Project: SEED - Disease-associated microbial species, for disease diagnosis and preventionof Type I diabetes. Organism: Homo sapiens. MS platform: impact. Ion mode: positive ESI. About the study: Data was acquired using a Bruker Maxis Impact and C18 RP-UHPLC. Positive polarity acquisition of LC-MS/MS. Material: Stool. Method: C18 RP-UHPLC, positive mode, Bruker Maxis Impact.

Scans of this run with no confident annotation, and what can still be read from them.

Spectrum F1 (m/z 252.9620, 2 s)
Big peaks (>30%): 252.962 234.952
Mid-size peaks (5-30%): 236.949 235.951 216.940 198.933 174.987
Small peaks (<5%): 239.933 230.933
Reads as inorganic or metal-containing ion.

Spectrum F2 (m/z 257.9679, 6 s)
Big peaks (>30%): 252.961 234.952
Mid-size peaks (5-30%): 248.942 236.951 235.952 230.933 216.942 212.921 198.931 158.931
Reads as inorganic or metal-containing ion.

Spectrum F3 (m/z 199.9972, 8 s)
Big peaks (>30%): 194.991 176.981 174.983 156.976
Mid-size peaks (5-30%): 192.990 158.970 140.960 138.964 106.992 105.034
Reads as inorganic or metal-containing ion.

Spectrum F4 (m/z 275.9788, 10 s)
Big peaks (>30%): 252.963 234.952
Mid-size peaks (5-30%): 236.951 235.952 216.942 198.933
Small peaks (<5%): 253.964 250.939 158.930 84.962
Reads as inorganic or metal-containing ion.

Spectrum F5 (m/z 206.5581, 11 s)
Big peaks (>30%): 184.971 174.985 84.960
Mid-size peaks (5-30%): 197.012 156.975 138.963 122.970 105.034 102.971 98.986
Reads as inorganic or metal-containing ion.

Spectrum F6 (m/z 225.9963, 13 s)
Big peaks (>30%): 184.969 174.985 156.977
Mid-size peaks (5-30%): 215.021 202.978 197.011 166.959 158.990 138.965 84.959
Reads as inorganic or metal-containing ion.

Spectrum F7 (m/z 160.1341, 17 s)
Big peaks (>30%): 160.133 [C8H18NO2+ precursor] 101.059 [C5H9O2+]
Mid-size peaks (5-30%): 131.975 103.038 102.093 [C5H12NO+] 99.981 98.977 83.050 [C5H7O+] 60.084
Small peaks (<5%): 59.053
Composition C8H18NO2+; not identified further. This scan alone may not settle the call.

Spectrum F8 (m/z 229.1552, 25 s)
Big peaks (>30%): 229.155 [C11H21N2O3+ precursor] 142.087 [C7H12NO2+]
Mid-size peaks (5-30%): 191.024 173.014 167.070 166.050 161.043 114.057 105.035 [C7H5O+] 70.066 [C4H8N+]
Composition C11H21N2O3+; not identified further. This scan alone may not settle the call.
Structure candidates, most likely first: 0.30 Tmap, CC(C(=O)N1CCCC1C(=O)[O-])[N+](C)(C)C as [M]+; 0.03 C[N+](C)(C)CCC(=O)N1CCCC1C(=O)O as [M]+ (in silico); 0.67 something else

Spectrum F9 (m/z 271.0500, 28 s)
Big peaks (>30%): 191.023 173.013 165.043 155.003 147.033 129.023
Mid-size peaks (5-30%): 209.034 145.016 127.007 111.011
Reads as metal adduct ion.

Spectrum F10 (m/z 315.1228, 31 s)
Big peaks (>30%): 149.060 [C9H9O2+] 105.034 [C7H5O+]
Mid-size peaks (5-30%): 191.024 173.013 155.001 150.063
Small peaks (<5%): 209.036
[M+H]+ of C18H18O5; a weak lead is Diethylene glycol dibenzoate, O=C(OCCOCCOC(=O)c1ccccc1)c1ccccc1 or something close to it. This scan alone may not settle the call.
Structure candidates for C18H18O5 [M+H]+, most likely first: 0.42 Diethylene glycol dibenzoate, O=C(OCCOCCOC(=O)c1ccccc1)c1ccccc1; 0.58 something else

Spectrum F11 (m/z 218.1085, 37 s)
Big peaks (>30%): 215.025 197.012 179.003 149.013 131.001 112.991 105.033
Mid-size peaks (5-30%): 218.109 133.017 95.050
Likely calcium adduct ion: CaC9H19N2Na+.

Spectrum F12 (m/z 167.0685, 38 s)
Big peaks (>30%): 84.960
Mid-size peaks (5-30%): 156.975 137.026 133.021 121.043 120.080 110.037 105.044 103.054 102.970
Reads as inorganic or metal-containing ion.

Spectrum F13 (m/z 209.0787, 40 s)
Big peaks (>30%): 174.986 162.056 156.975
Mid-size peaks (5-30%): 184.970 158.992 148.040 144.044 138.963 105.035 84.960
Reads as inorganic or metal-containing ion. This scan alone may not settle the call.

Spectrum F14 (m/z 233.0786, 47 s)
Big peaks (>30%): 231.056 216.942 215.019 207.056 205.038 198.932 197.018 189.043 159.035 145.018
Ion formula probably C11H14NaO4+. This ion alone may not settle the call. Some main peaks are unassigned, so the spectrum may be mixed.

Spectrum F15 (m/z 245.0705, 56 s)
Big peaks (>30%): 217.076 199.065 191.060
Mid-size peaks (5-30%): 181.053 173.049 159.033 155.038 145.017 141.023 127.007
Reads as metal adduct ion. This scan alone may not settle the call.

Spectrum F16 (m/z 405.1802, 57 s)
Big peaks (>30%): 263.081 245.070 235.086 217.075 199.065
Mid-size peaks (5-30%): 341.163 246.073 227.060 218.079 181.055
Tentative formulas, best first: C16H29N4O6S+ (score 0.09, explains 100%). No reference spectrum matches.

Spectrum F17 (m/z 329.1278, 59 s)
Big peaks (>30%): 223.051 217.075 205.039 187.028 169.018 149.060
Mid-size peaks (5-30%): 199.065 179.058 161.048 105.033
Reads as metal adduct ion.

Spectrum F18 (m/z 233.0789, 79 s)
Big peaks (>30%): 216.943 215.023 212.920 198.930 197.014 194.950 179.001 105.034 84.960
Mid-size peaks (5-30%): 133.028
Reads as inorganic or metal-containing ion. This scan alone may not settle the call.

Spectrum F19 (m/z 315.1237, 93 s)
Big peaks (>30%): 149.060 [C9H9O2+ from *CCOC(=O)c1ccccc1] 105.033 [C7H5O+ benzoyl]
Mid-size peaks (5-30%): 216.122 150.063
Small peaks (<5%): 176.092 159.066 139.040
Likely Diethylene glycol dibenzoate, O=C(OCCOCCOC(=O)c1ccccc1)c1ccccc1 (C18H18O5, [M+H]+).
Structure candidates for C18H18O5 [M+H]+, most likely first: 0.82 Diethylene glycol dibenzoate, O=C(OCCOCCOC(=O)c1ccccc1)c1ccccc1; 0.18 something else

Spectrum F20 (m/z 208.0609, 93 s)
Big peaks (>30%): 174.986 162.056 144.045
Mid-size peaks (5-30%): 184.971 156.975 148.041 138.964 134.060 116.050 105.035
Likely calcium adduct ion: CaC7H15NO2Na+.

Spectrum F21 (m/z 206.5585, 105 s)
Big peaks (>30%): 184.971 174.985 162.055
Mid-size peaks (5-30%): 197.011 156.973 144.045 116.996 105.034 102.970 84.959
Reads as inorganic or metal-containing ion. This scan alone may not settle the call.

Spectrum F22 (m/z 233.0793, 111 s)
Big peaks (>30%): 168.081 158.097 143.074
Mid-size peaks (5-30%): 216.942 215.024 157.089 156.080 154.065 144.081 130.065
Composition C11H14NaO4+; not identified further. This ion alone may not settle the call. Some main peaks are unassigned, so the spectrum may be mixed.

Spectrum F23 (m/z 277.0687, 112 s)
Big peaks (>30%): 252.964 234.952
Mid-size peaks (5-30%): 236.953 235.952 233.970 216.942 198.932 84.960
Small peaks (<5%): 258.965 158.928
Reads as inorganic or metal-containing ion.

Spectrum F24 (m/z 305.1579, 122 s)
Big peaks (>30%): 305.158 [C12H26NaO7+ precursor]
Mid-size peaks (5-30%): 137.060 [C8H9O2+]
Small peaks (<5%): 263.908 235.050 233.078 221.067 219.054 217.076 217.041 203.061
Likely Hexaethylene glycol, OCCOCCOCCOCCOCCOCCO (C12H26O7, [M+Na]+). This ion alone may not settle the call.

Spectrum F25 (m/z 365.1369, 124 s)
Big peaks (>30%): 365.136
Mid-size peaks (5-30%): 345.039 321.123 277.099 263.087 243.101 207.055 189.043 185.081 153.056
Composition C20H22NaO5+; not identified further. This ion alone may not settle the call.

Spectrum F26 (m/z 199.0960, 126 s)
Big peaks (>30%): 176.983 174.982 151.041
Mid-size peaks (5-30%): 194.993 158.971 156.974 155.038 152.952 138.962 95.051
Ion formula probably C10H15O4+. The call may need more than this one scan. Some main peaks are unassigned, so the spectrum may be mixed.

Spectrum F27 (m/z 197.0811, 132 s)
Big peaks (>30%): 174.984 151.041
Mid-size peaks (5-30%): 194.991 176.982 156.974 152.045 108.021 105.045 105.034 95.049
Ion formula probably C10H13O4+. Some main peaks are unassigned, so the spectrum may be mixed.

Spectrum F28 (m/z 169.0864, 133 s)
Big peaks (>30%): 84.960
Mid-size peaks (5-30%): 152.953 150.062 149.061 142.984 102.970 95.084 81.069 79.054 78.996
Ion formula probably C9H13O3+. Some main peaks are unassigned, so the spectrum may be mixed.

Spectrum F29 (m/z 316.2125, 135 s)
Big peaks (>30%): 149.060 [C9H9O2+] 105.033 [C7H5O+]
Mid-size peaks (5-30%): 316.214 [C16H30NO5+ precursor] 150.064 123.117 [C9H15+] 102.091 [C5H12NO+]
Small peaks (<5%): 115.041 106.036 84.081
Ion formula probably C16H30NO5+. This scan alone may not settle the call.

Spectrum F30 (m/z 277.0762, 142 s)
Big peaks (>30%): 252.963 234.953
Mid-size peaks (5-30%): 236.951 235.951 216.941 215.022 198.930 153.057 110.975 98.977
Ion formula probably C12H13N4O2S+. This scan alone may not settle the call. Some main peaks are unassigned, so the spectrum may be mixed.

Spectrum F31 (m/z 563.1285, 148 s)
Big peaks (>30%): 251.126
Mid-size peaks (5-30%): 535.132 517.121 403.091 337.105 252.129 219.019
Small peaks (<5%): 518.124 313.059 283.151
Losses from the precursor: CH2O2 to 517.121. Tentative formulas, best first: C28H23N2O11+ (score 0.14, explains 97%). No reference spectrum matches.

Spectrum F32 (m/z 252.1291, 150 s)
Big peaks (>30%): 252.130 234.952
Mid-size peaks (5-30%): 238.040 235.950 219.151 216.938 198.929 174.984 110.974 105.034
Ion formula probably C12H20NaO4+. The selected precursor is its M+1 isotope peak.

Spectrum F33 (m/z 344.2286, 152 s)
Big peaks (>30%): 261.065 185.081 [C9H13O4+] 163.075 [C10H11O2+] 153.056 [C8H9O3+] 133.086 [C6H13O3+ from *CCOCCOCCO] 105.033 [C7H5O+] 89.059 [C4H9O2+ from *CCOCCO]
Mid-size peaks (5-30%): 243.055 217.077 164.080
Likely heptaethylene glycol, OCCOCCOCCOCCOCCOCCOCCO (C14H30O8, [M+NH4]+).
Structure candidates for C14H30O8 [M+NH4]+, most likely first: 0.72 heptaethylene glycol, OCCOCCOCCOCCOCCOCCOCCO; 0.28 something else

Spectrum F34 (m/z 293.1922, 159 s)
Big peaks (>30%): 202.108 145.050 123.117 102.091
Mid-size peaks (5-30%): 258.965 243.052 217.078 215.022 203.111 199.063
No formula scored well. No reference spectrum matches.
